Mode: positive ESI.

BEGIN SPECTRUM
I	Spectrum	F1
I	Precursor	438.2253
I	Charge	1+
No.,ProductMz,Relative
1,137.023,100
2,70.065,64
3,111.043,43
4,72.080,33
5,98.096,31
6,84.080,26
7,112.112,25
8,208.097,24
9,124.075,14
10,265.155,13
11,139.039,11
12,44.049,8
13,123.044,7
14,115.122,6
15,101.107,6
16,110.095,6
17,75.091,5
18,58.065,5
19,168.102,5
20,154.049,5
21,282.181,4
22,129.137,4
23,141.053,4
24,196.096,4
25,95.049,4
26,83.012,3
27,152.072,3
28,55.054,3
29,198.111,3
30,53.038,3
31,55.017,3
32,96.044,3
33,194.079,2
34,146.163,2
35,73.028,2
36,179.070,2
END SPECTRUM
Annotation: Fragments with one fitting formula: 139.039 C7H7O3+, 115.122 C6H15N2+, 112.112 C7H14N+, 110.095 C7H12N+, 101.107 C5H13N2+, 98.096 C6H12N+, 84.080 C5H10N+, 72.080 C4H10N+, 70.065 C4H8N+, 44.049 C2H6N+. Ranked ion formulas (unconfirmed): C21H32N3O7+, score 0.16. Retention time: 1.5 min.

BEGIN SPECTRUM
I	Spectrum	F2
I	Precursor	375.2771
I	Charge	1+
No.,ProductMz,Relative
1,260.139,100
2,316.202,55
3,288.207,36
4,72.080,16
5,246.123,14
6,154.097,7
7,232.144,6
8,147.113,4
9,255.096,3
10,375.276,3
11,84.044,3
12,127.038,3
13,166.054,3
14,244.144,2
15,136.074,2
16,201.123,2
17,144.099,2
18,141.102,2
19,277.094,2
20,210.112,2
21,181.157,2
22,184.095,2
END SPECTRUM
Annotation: Tentative composition C21H35N4O2+. Retention time: 1.5 min.
Peaks:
375.276: precursor
316.202: C18H26N3O2+ (C3H9N lost)
288.207: C17H26N3O+ (C4H9NO lost)
260.139: C14H18N3O2+
246.123: C13H16N3O2+
232.144: C13H18N3O+
154.097: C7H12N3O+
72.080: C4H10N+

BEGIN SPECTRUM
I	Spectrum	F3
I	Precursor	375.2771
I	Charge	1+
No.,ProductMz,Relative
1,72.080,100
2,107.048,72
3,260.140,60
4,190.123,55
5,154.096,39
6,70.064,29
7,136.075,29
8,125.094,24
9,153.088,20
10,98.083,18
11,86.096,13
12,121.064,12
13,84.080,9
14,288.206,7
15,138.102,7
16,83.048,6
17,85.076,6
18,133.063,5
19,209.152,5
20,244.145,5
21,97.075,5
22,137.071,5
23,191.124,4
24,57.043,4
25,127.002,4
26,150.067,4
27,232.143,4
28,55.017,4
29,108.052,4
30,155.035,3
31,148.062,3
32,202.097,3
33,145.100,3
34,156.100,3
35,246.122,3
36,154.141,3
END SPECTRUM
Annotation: Tentative composition C21H35N4O2+. A better scan would help confirm this. Retention time: 1.5 min.
Peaks:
288.206: C17H26N3O+ (C4H9NO lost)
260.140: C14H18N3O2+
244.145: C14H18N3O+
190.123: C12H16NO+
154.096: C7H12N3O+
153.088: C7H11N3O+•
138.102: C7H12N3+
137.071: C7H9N2O+
136.075: C8H10NO+
121.064: C8H9O+
107.048: C7H7O+
97.075: C5H9N2+
86.096: C5H12N+
85.076: C4H9N2+
84.080: C5H10N+
83.048: C5H7O+
72.080: C4H10N+
70.064: C4H8N+

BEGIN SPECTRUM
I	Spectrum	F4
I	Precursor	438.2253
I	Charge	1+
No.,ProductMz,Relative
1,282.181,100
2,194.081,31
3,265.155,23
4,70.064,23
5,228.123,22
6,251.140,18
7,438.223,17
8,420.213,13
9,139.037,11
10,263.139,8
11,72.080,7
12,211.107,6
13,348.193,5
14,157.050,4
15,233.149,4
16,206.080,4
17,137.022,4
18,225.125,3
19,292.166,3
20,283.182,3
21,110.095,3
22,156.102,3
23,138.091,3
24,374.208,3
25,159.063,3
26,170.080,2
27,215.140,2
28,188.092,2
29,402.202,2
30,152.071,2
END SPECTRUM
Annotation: Neutral losses: H2O to 420.213. Fragments with one fitting formula: 72.080 C4H10N+, 70.064 C4H8N+. Ranked ion formulas (unconfirmed): C21H32N3O7+, score 0.40. Retention time: 1.5 min.

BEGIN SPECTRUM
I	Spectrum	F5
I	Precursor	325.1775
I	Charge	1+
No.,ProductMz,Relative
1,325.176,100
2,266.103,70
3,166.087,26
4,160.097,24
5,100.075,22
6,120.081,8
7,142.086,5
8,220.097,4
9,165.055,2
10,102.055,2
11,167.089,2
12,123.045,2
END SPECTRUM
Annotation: C16H25N2O5+; most likely C16H25N2O5 as [M]+. No structure assigned. Likely class: Carboxylic acids and derivatives. A better scan would help confirm this. Retention time: 1.5 min.
Structure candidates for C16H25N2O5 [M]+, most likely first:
C[N+](C)(C)CC(O)CC(=O)NC(Cc1ccc(O)cc1)C(=O)O (in silico): 0.20
something else: 0.80
Peaks:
325.176: precursor
266.103: C13H16NO5+ (C3H9N lost)
220.097: C12H14NO3+
166.087: C9H12NO2+
160.097: C7H14NO3+
142.086: C7H12NO2+
120.081: C8H10N+
100.075: C5H10NO+

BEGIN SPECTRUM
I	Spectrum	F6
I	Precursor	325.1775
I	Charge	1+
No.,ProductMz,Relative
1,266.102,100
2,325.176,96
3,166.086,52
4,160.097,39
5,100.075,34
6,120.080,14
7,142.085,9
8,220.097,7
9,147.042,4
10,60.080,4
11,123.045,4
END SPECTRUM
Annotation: C16H25N2O5+; most likely C16H25N2O5 as [M]+. No structure assigned. A better scan would help confirm this. Retention time: 1.6 min.
Structure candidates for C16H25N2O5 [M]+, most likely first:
C[N+](C)(C)CC(O)CC(=O)NC(Cc1ccc(O)cc1)C(=O)O (in silico): 0.20
something else: 0.80
Peaks:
325.176: precursor
266.102: C13H16NO5+ (C3H9N lost)
220.097: C12H14NO3+
166.086: C9H12NO2+
160.097: C7H14NO3+
142.085: C7H12NO2+
120.080: C8H10N+
100.075: C5H10NO+

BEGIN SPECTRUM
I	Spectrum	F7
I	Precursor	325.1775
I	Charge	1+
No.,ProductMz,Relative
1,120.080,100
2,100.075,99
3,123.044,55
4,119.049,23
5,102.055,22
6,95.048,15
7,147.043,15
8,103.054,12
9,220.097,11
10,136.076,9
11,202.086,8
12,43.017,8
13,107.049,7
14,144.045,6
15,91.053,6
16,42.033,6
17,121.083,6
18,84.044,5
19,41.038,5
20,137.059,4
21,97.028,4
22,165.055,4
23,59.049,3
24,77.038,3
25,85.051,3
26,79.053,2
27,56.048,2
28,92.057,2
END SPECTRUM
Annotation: Tentative composition C16H25N2O5+. Retention time: 1.6 min.
Peaks:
220.097: C12H14NO3+
165.055: C9H9O3+
147.043: C9H7O2+
144.045: C9H6NO+
137.059: C8H9O2+
136.076: C8H10NO+
123.044: C7H7O2+
120.080: C8H10N+
119.049: C8H7O+
107.049: C7H7O+
103.054: C8H7+
102.055: C4H8NO2+
100.075: C5H10NO+
97.028: C5H5O2+
95.048: C6H7O+
91.053: C7H7+
84.044: C4H6NO+
43.017: C2H3O+
42.033: C2H4N+
41.038: C3H5+

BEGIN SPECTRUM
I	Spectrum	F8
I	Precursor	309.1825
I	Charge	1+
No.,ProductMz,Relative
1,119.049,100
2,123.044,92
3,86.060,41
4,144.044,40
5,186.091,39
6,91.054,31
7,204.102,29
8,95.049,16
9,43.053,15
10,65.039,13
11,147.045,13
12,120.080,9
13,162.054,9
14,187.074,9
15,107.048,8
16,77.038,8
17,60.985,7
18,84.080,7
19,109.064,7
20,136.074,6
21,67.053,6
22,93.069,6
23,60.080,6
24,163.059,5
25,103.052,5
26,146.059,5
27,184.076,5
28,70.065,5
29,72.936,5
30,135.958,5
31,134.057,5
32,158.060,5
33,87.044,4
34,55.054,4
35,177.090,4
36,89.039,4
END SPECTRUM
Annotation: C16H25N2O4+; most likely C16H25N2O4 as [M]+. No structure assigned. A better scan would help confirm this. Retention time: 1.6 min.
Structure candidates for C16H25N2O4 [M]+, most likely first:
C[N+](C)(C)CCCC(=O)NC(Cc1ccc(O)cc1)C(=O)O (in silico): 0.21
something else: 0.79
Peaks:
204.102: C12H14NO2+
177.090: C11H13O2+
162.054: C9H8NO2+
158.060: C10H8NO+
146.059: C9H8NO+
144.044: C9H6NO+
123.044: C7H7O2+
120.080: C8H10N+
119.049: C8H7O+
109.064: C7H9O+
107.048: C7H7O+
95.049: C6H7O+
93.069: C7H9+
91.054: C7H7+
87.044: C4H7O2+
86.060: C4H8NO+
84.080: C5H10N+
77.038: C6H5+
70.065: C4H8N+
67.053: C5H7+
65.039: C5H5+
60.080: C3H10N+
55.054: C4H7+
43.053: C3H7+

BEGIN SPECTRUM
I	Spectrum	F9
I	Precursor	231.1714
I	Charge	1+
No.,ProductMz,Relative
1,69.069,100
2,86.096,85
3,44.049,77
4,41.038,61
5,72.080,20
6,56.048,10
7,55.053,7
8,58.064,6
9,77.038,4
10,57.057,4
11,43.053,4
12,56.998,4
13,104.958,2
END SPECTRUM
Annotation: C11H23N2O3+; most likely C11H22N2O3 as [M+H]+. No structure assigned. Likely class: Carboxylic acids and derivatives. Retention time: 1.6 min.
Structure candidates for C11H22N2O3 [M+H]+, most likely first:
H-Ile-Val-OH, CCC(C)C(N)C(=O)NC(C(=O)O)C(C)C: 0.30
something else: 0.70
Peaks:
86.096: C5H12N+
77.038: C6H5+
72.080: C4H10N+
69.069: C5H9+
58.064: C3H8N+
56.048: C3H6N+
55.053: C4H7+
44.049: C2H6N+
41.038: C3H5+

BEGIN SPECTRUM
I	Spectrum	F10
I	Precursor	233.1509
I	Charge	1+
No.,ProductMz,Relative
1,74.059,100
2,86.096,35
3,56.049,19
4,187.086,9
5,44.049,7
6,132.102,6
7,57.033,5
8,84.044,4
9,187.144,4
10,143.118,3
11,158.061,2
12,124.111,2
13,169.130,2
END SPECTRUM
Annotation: C10H21N2O4+; most likely C10H20N2O4 as [M+H]+. No structure assigned. Retention time: 1.7 min.
Structure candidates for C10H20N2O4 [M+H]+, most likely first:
Threonylleucine, CC(C)CC(NC(=O)C(N)C(C)O)C(=O)O: 0.30
Thr-Ile, CCC(C)C(NC(=O)C(N)C(C)O)C(=O)O: 0.10
something else: 0.60
Peaks:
132.102: C6H14NO2+
86.096: C5H12N+
74.059: C3H8NO+
57.033: C3H5O+
56.049: C3H6N+
44.049: C2H6N+

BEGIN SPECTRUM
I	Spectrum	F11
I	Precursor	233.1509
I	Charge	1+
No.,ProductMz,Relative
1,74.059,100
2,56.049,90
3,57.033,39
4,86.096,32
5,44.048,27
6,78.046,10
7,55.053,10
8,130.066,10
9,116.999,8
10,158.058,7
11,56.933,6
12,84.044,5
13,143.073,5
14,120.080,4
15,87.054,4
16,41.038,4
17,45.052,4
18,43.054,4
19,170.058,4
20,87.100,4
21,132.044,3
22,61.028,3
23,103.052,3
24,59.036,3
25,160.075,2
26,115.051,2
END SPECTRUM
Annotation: [M+H]+ of C10H20N2O4; a weak lead is Threonylleucine, CC(C)CC(NC(=O)C(N)C(C)O)C(=O)O or something close to it. Retention time: 1.7 min.
Structure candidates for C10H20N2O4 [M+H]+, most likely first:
Threonylleucine, CC(C)CC(NC(=O)C(N)C(C)O)C(=O)O: 0.41
something else: 0.59
Peaks:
130.066: C9H8N+
120.080: C8H10N+
86.096: C5H12N+
84.044: C4H6NO+
74.059: C3H8NO+
57.033: C3H5O+
56.049: C3H6N+
55.053: C4H7+
44.048: C2H6N+
41.038: C3H5+

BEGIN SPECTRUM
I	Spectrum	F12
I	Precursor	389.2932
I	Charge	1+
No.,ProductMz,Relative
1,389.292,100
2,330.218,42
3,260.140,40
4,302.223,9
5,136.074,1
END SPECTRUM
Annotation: Tentative composition C22H37N4O2+. Retention time: 1.7 min.
Peaks:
389.292: precursor
330.218: C19H28N3O2+ (C3H9N lost)
302.223: C18H28N3O+ (C4H9NO lost)
260.140: C14H18N3O2+

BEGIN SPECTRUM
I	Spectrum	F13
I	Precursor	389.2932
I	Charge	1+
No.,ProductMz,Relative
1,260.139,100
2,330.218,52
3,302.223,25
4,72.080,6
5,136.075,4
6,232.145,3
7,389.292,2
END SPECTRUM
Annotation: Tentative composition C22H37N4O2+. Retention time: 1.7 min.
Peaks:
389.292: precursor
330.218: C19H28N3O2+ (C3H9N lost)
302.223: C18H28N3O+ (C4H9NO lost)
260.139: C14H18N3O2+
72.080: C4H10N+

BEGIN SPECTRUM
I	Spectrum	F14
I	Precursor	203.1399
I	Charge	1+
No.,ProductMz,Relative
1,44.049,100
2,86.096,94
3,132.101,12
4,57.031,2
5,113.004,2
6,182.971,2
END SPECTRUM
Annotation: [M+H]+ of C9H18N2O3; a weak lead is Ala-Leu, CC(C)CC(NC(=O)C(C)N)C(=O)O or something close to it. Retention time: 1.7 min.
Structure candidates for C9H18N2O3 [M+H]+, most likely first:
Ala-Leu, CC(C)CC(NC(=O)C(C)N)C(=O)O: 0.52
something else: 0.48
Peaks:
132.101: C6H14NO2+ (C3H5NO lost)
86.096: C5H12N+
44.049: C2H6N+

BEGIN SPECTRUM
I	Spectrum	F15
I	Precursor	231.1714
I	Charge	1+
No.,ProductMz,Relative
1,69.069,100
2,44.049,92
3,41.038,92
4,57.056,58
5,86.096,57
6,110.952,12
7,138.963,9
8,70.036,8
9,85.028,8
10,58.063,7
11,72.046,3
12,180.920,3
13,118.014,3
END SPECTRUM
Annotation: C11H23N2O3+; most likely C11H22N2O3 as [M+H]+. No structure assigned. Retention time: 1.7 min.
Structure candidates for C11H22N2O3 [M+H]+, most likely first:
H-Ile-Val-OH, CCC(C)C(N)C(=O)NC(C(=O)O)C(C)C: 0.30
something else: 0.70
Peaks:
86.096: C5H12N+
85.028: C4H5O2+
69.069: C5H9+
44.049: C2H6N+
41.038: C3H5+

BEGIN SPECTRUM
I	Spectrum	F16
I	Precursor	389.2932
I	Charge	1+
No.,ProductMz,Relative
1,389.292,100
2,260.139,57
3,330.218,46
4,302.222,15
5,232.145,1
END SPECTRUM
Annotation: Tentative composition C22H37N4O2+. Retention time: 1.7 min.
Peaks:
389.292: precursor
330.218: C19H28N3O2+ (C3H9N lost)
302.222: C18H28N3O+ (C4H9NO lost)
260.139: C14H18N3O2+

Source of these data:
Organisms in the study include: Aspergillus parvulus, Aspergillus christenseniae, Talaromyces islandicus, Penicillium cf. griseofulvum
MS platform: 6545 Q-TOF LC/MS
Dataset: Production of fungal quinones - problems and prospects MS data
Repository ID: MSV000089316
